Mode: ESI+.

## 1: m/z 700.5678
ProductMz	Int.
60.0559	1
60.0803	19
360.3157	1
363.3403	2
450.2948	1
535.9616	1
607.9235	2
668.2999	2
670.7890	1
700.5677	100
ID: Tentative formulas, best first: C40H79NO6P+ 0.21. RT 17.4 min.

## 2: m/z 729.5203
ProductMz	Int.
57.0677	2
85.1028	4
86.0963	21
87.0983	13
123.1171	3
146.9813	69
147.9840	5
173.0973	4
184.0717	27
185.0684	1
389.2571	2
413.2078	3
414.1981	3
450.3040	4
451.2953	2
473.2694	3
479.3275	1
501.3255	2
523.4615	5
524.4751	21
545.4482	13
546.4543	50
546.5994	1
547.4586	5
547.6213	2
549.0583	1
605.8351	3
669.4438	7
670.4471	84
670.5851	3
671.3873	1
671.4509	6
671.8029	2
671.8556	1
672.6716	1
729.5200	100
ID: Precursor loses C3H9N to 670.4471. RT 17.5 min.

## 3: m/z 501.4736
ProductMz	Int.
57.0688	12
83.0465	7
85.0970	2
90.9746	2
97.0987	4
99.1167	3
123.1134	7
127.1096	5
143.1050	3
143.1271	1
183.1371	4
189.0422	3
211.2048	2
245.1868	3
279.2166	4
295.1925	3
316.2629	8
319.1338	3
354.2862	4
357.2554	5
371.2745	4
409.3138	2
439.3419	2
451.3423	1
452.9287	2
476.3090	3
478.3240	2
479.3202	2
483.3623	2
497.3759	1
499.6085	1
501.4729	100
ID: Best ion formula, uncertain: C31H62N2NaO+. Another ion of the same compound would help confirm this. RT 17.5 min.

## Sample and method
MS platform: 6545 Q-TOF LC/MS
Run type: blank
Data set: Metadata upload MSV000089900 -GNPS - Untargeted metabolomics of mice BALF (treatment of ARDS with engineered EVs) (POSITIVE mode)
Keywords: BALF, Mouse, ARDS, Extracellular vesicles
